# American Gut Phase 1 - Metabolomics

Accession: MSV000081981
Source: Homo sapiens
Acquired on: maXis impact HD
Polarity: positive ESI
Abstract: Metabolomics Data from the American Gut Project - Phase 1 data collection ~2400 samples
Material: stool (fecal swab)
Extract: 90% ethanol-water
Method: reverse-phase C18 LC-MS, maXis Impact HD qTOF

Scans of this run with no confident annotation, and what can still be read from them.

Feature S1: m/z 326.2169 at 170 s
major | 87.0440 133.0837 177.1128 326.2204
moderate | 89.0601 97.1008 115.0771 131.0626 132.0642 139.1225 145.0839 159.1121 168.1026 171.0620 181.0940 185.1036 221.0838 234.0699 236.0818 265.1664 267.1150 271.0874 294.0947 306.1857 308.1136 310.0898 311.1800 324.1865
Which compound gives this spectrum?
Fragments with one fitting formula: 139.1225 C8H15N2+, 97.1008 C7H13+, 89.0601 C4H9O2+, 87.0440 C4H7O2+. Formula: undetermined. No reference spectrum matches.

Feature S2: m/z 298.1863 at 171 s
major | 103.0396 [C4H7O3+ (C8H21NO4 lost)] 131.0703 [C6H11O3+ (C6H17NO4 lost)] 281.1573
moderate | 89.0613 104.0438 116.0282 121.0527 133.0867 154.0864 [C8H12NO2+ (C4H16O5 lost)] 166.0831 169.0970 179.7994 184.0113 191.1490 193.1047 207.1194 211.1497 212.9525 231.0561 282.1607 296.1870 298.1863 [precursor]
minor | 84.0431 110.0706 136.0655 179.0723 181.9904 197.0458
Annotation?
Ion formula probably C12H28NO7+. (p = 0.58).
Candidates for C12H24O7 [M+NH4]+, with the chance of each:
CCOC(=O)COCCOCCOCCOCCO: 38%
not listed: 62%

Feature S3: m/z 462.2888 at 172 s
major | 89.0601 [C4H9O2+] 133.0860 177.1121 [C8H17O4+] 459.2802 460.2836
moderate | 87.0444 [C4H7O2+] 90.0637 134.0897 178.1161 221.1380 [C10H21O5+] 265.1653
Identity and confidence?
Likely formula C19H40O11 ([M+NH4]+, ion C19H44NO11+). A better scan would help confirm this. (p = 0.80).
Candidates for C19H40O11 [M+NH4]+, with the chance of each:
OCCOCCOCCOCCOCCOCCOCCOCCOCCOCO: 20%
COC(O)COCCOCCOCCOCCOCCOCCOCCOCCO: 3%
not listed: 77%

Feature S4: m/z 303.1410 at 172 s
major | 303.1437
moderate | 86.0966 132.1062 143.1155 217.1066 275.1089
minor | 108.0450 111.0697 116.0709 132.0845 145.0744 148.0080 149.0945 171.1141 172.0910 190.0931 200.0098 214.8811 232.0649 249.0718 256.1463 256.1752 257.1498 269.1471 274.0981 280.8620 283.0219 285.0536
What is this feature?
Mass differences fit C2H4 to 275.1089. Fragments with one fitting formula: 86.0966 C5H12N+. Formula: undetermined. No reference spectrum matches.

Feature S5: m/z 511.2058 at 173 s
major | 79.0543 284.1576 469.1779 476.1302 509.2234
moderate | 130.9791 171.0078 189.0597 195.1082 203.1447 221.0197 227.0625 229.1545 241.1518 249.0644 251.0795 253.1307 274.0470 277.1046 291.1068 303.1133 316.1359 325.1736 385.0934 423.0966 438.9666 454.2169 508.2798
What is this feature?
Fragments with one fitting formula: 79.0543 C6H7+. Formula: undetermined. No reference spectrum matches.

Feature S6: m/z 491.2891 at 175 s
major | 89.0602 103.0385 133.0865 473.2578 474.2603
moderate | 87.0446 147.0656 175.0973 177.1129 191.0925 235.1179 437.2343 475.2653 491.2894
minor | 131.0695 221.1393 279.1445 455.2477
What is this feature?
Ion formula probably C28H44O5P+. This spectrum alone may not be enough to confirm it.

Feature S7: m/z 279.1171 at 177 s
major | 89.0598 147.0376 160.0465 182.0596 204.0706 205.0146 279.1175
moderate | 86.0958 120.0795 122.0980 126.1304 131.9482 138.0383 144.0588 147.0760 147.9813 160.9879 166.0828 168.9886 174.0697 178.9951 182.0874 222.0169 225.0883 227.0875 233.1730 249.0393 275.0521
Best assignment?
Mass differences fit C5H8O4 to 147.0760. Fragments with one fitting formula: 147.0760 C5H11N2O3+, 89.0598 C4H9O2+, 86.0958 C5H12N+. Formula: undetermined. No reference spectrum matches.

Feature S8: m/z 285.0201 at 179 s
major | 156.0110 [C6H6NO2S+ (C4H4ClN3 lost)] 285.0203 [precursor]
moderate | 92.0510 108.0447 [C6H6NO+ (C4H4ClN3OS lost)] 157.0137
minor | 130.0185
What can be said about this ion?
[M+H]+ of C10H9ClN4O2S; best candidate, uncertain: Sulfachloropyridazine, Nc1ccc(S(=O)(=O)Nc2ccc(Cl)nn2)cc1. A better scan would help confirm this. (p = 0.54).
Candidates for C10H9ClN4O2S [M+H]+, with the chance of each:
Sulfachloropyridazine, Nc1ccc(S(=O)(=O)Nc2ccc(Cl)nn2)cc1: 54%
Sulfaclozine, Nc1ccc(S(=O)(=O)Nc2cncc(Cl)n2)cc1: 32%
sulfachlorpyrazine, Nc1ccc(S(=O)(=O)Nc2cnc(Cl)cn2)cc1: 3%
not listed: 11%

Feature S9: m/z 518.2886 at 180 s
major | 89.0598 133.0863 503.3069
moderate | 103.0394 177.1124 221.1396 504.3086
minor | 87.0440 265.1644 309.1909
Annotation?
Fragments with one fitting formula: 103.0394 C4H7O3+, 89.0598 C4H9O2+. Formula: undetermined. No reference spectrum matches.

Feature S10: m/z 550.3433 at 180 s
major | 89.0604 [C4H9O2+] 103.0389 [C4H7O3+] 133.0863 177.1116 [C8H17O4+] 531.2667 547.3322 548.2911 550.3430 [precursor]
moderate | 87.0443 [C4H7O2+] 131.0690 134.0909 147.0658 [C6H11O4+] 175.0954 191.0904 [C8H15O5+] 221.1381 [C10H21O5+] 235.1169 [C10H19O6+] 265.1648 [C12H25O6+] 279.1433 [C12H23O7+] 427.2505 485.2612 495.2437 532.2715
minor | 103.0760 327.1998 371.2308 383.2290 459.2841 533.2681
What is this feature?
Likely formula C23H48O13 ([M+NH4]+, ion C23H52NO13+). (p = 0.77)

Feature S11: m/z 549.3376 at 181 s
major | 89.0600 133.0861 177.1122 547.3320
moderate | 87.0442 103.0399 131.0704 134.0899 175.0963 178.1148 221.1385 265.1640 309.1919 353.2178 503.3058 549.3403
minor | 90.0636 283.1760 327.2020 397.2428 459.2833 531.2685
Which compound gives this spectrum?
Fragments with one fitting formula: 103.0399 C4H7O3+, 89.0600 C4H9O2+, 87.0442 C4H7O2+. Formula: undetermined. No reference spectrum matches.

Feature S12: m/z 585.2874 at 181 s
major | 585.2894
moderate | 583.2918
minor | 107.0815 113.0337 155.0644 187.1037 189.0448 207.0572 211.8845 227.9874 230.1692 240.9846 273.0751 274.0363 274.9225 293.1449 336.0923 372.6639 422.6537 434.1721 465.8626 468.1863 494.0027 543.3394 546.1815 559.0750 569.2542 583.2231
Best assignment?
Ion formula probably C24H50KO13+. A better scan would help confirm this.

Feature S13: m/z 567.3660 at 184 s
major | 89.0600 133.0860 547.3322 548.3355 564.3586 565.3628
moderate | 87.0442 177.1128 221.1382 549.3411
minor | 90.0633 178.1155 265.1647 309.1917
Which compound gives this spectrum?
Fragments with one fitting formula: 89.0600 C4H9O2+, 87.0442 C4H7O2+. Formula: undetermined. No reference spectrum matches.

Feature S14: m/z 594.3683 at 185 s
major | 89.0598 [C4H9O2+] 133.0861 177.1124 [C8H17O4+] 591.3590 592.3632
moderate | 87.0445 [C4H7O2+] 90.0632 103.0385 [C4H7O3+] 134.0898 175.0961 [C8H15O4+] 221.1383 [C10H21O5+] 265.1656 [C12H25O6+] 309.1912 [C14H29O7+] 353.2169 547.3300 [C24H51O13+ (CH5NO lost)] 594.3674
minor | 131.0690 178.1153 327.2007 371.2270 397.2433 441.2661 503.3059 [C22H47O12+ (C3H9NO2 lost)]
Identity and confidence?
Likely formula C25H52O14 ([M+NH4]+, ion C25H56NO14+). Class: Organooxygen compounds. (p = 0.89).
Candidates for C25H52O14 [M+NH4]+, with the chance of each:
OCCOCCOCCOCCOCCOCCOCCOCCOCCOCCOCCOCCOCO (in silico): 8%
OCCOCCOCCOCCOCCOCCOCCOCCOCCOCCOCCOCC(O)CO (in silico): 5%
not listed: 87%

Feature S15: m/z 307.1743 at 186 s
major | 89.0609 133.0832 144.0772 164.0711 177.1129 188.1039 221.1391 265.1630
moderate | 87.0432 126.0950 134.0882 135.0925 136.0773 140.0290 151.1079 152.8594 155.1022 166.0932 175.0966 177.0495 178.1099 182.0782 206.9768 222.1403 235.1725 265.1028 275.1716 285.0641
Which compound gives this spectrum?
Mass differences fit C2H2O to 265.1630. Fragments with one fitting formula: 151.1079 C5H15N2O3+, 87.0432 C4H7O2+. Formula: undetermined. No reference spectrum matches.

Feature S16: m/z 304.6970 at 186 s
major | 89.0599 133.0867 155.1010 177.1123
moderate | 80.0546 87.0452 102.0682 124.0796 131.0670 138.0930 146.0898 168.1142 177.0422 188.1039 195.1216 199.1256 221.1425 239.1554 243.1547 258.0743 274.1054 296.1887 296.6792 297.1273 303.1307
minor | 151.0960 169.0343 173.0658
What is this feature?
Fragments with one fitting formula: 89.0599 C4H9O2+. Formula: undetermined. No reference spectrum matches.

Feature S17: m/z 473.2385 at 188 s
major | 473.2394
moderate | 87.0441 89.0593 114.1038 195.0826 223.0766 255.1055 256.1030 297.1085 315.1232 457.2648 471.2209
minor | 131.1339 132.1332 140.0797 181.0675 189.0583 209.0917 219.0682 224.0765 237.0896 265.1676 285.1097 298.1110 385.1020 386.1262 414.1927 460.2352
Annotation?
Fragments with one fitting formula: 89.0593 C4H9O2+, 87.0441 C4H7O2+. Formula: undetermined. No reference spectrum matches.

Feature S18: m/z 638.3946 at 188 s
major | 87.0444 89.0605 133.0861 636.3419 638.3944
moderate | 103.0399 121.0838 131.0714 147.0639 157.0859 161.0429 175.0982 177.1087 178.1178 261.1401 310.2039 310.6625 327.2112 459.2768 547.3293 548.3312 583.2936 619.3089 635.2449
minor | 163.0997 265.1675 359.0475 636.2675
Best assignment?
Ion formula probably C27H60NO15+. A better scan would help confirm this.

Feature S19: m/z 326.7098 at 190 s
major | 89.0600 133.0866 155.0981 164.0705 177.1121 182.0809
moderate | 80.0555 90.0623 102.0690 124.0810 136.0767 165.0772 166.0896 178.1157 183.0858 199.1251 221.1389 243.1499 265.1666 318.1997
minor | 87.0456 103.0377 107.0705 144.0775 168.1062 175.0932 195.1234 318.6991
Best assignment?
Fragments with one fitting formula: 89.0600 C4H9O2+. Formula: undetermined. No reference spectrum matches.
